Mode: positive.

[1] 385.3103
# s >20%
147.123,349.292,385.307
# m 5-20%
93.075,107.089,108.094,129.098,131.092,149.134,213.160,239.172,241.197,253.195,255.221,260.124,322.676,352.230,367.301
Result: Tentative composition C26H41O2+. It comes off at 4.5 min.

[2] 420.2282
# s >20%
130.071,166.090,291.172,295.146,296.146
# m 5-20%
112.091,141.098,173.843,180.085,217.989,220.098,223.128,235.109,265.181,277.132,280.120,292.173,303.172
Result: Tentative composition C25H30N3O3+. This scan alone may not settle the call. It comes off at 4.4 min.
Peak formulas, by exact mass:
- 220.098 C12H14NO3+
- 235.109 C12H15N2O3+
- 265.181 C16H25O3+
- 277.132 C18H17N2O+
- 291.172 C16H23N2O3+

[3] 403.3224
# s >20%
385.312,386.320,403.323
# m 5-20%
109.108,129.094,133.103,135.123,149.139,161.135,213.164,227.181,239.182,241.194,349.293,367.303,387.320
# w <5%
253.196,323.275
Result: Ion formula C26H43O3+; adduct and structure open. This scan alone may not settle the call. It comes off at 4.5 min.
Peak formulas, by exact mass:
- 213.164 C16H21+
- 227.181 C17H23+
- 241.194 C18H25+
- 323.275 C24H35+ loss of C2H8O3
- 385.312 C26H41O2+ loss of H2O
- 403.323 C26H43O3+ (precursor)

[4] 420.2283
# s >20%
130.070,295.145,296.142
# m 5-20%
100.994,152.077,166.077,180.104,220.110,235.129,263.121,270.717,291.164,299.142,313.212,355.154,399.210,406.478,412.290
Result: Tentative composition C25H30N3O3+. It comes off at 4.4 min.
Peak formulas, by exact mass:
- 295.145 C18H19N2O2+
- 299.142 C22H19O+
Ranked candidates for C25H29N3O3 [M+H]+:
- COc1nc(OCc2cccc(-c3ccccc3)c2C)ccc1CNCCNC(C)=O: 0.14
- not listed: 0.86

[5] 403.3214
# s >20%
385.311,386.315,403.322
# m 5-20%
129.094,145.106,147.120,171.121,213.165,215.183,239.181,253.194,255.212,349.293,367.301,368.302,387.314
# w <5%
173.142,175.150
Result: Ion formula C26H43O3+; adduct and structure open. This scan alone may not settle the call. It comes off at 4.4 min.
Peak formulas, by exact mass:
- 213.165 C16H21+
- 255.212 C19H27+
- 367.301 C26H39O+ loss of 2 H2O
- 385.311 C26H41O2+ loss of H2O
- 403.322 C26H43O3+ (precursor)

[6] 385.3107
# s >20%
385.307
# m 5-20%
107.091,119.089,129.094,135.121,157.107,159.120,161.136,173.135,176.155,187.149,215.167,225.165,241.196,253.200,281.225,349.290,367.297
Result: Tentative composition C26H41O2+. It comes off at 4.4 min.

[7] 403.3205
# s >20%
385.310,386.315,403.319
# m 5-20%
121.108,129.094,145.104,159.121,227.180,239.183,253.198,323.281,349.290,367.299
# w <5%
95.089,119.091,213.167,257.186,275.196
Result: Ion formula C26H43O3+; adduct and structure open. This scan alone may not settle the call. It comes off at 4.5 min.
Peak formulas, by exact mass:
- 227.180 C17H23+
- 349.290 C26H37+ loss of 3 H2O
- 367.299 C26H39O+ loss of 2 H2O
- 385.310 C26H41O2+ loss of H2O
- 403.319 C26H43O3+ (precursor)

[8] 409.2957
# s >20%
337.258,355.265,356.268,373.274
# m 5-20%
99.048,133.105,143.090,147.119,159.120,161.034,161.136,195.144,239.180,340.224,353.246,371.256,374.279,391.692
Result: Tentatively Muricholic acid, CC(CCC(=O)O)C1CCC2C3C(O)C(O)C4CC(O)CCC4(C)C3CCC12C or a related isomer (C24H40O5, [M+H]+). Class: Steroids and steroid derivatives. It comes off at 4.4 min.
Peak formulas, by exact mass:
- 355.265 C24H35O2+ loss of 3 H2O
- 373.274 C24H37O3+ loss of 2 H2O
Ranked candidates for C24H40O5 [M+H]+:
- Muricholic acid, CC(CCC(=O)O)C1CCC2C3C(O)C(O)C4CC(O)CCC4(C)C3CCC12C: 0.26
- not listed: 0.74

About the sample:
Species: Homo sapiens
Instrument: impact
Extract: ethanol-water (9:1)
Clinical group: healthy
Material: feces
Time: day 2
Method: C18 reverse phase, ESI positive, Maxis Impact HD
Study: Malawi Legume Study
Keywords: Stool, metabolomics
